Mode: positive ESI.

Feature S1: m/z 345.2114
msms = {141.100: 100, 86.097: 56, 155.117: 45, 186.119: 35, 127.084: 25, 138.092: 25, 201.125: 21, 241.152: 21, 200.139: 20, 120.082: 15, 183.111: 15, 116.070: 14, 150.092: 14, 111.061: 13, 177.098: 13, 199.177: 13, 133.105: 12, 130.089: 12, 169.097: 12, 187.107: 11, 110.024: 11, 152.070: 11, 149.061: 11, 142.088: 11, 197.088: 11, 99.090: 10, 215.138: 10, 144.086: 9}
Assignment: Tentative composition C15H29N4O5+. (p = 0.53). Retention 178 s.
Peak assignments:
  86.097 = C5H12N+
  99.090 = C5H11N2+
  110.024 = C5H4NO2+
  116.070 = C5H10NO2+
  138.092 = C8H12NO+
  152.070 = C8H10NO2+
  155.117 = C8H15N2O+
  169.097 = C8H13N2O2+
  177.098 = C5H13N4O3+
  183.111 = C9H15N2O2+
  187.107 = C8H15N2O3+
  197.088 = C4H13N4O5+
  200.139 = C9H18N3O2+
  201.125 = C12H15N3+•
  215.138 = C10H19N2O3+
  241.152 = C12H21N2O3+
Structure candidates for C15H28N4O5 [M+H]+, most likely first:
  Asn-Ile-Val, CCC(C)C(NC(=O)C(N)CC(N)=O)C(=O)NC(C(=O)O)C(C)C (14%)
  Leu-Asn-Val, CC(C)CC(N)C(=O)NC(CC(N)=O)C(=O)NC(C(=O)O)C(C)C (5%)
  none of these (81%)

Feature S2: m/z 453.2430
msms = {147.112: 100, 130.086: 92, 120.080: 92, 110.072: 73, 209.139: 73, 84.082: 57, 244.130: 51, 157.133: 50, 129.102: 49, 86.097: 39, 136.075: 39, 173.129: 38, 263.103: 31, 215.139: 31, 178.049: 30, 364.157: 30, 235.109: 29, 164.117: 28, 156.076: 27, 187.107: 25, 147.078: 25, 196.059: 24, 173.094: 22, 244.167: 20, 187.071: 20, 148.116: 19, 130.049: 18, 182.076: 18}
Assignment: By mass alone: 147.112 C6H15N2O2+, 130.049 C5H8NO3+, 120.080 C8H10N+. Formula: undetermined. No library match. Retention 165 s.

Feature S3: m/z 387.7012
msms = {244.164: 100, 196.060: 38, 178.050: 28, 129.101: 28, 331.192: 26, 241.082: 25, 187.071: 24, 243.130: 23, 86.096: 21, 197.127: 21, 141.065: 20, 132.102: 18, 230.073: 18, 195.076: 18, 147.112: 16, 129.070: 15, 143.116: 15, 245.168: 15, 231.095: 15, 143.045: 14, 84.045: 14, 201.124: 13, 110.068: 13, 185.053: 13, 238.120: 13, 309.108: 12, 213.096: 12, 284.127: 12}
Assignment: By mass alone: 132.102 C6H14NO2+, 129.070 C10H9+, 86.096 C5H12N+, 84.045 C4H6NO+. Formula: undetermined. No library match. Retention 166 s.

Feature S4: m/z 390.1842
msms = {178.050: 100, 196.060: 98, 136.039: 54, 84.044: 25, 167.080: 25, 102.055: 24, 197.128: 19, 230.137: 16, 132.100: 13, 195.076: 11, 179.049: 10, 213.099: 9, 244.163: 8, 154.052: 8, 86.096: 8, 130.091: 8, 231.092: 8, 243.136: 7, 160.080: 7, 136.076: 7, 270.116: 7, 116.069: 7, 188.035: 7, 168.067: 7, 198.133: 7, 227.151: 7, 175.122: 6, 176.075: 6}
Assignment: By mass alone: 116.069 C5H10NO2+, 102.055 C4H8NO2+, 86.096 C5H12N+, 84.044 C4H6NO+. Formula: undetermined. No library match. Retention 167 s.

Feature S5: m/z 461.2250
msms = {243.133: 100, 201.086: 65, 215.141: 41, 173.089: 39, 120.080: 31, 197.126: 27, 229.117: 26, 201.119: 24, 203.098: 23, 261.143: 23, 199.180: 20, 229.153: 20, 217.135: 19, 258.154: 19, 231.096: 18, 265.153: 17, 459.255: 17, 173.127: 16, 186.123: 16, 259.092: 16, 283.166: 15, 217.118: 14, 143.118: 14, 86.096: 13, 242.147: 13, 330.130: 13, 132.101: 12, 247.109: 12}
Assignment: By mass alone: 143.118 C7H15N2O+, 120.080 C8H10N+, 86.096 C5H12N+. Formula: undetermined. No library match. Retention 176 s.

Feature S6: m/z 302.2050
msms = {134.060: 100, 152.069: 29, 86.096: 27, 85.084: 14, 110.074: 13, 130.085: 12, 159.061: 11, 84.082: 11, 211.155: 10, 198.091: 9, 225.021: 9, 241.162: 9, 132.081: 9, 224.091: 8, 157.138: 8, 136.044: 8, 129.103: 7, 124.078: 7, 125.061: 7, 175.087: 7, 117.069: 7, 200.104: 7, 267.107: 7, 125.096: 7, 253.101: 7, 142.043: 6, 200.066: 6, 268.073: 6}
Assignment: Tentative composition C14H28N3O4+. This spectrum alone may not be enough to confirm it. (p = 0.60). Retention 170 s.
Peak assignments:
  86.096 = C5H12N+
  117.069 = C9H9+
  125.096 = C8H13O+
  130.085 = C6H12NO2+
  132.081 = C9H10N+
  134.060 = C8H8NO+
  152.069 = C8H10NO2+

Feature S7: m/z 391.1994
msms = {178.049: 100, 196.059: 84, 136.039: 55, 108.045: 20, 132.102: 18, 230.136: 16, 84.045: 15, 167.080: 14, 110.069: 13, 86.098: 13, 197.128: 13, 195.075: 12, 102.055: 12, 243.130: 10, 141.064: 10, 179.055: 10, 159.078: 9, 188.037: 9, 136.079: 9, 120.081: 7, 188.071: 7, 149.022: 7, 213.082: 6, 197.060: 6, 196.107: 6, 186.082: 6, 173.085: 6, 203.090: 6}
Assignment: By mass alone: 120.081 C8H10N+, 108.045 C6H6NO+, 102.055 C4H8NO2+, 84.045 C4H6NO+. Formula: undetermined. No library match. Retention 167 s.

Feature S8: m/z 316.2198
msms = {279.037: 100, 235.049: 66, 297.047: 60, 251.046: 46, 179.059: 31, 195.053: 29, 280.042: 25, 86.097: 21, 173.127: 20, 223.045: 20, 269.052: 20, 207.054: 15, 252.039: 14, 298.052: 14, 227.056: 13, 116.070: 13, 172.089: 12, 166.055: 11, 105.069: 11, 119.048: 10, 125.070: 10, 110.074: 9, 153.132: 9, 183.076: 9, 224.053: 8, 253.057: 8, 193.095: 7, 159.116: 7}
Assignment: Tentative composition C15H30N3O4+. This spectrum alone may not be enough to confirm it. Much of the strong signal is not assigned to this ion. Retention 174 s.

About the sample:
Organisms in the study include: Homo sapiens, Bacteria
MS platform: Orbitrap Fusion
Preparation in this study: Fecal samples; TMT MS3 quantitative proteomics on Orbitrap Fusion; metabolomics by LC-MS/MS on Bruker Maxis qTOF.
Study: UC Severity Multiomics MSV000082094
Keywords: Ulcerative Colitis, Metaproteomics, Quantitative Proteomics
MassIVE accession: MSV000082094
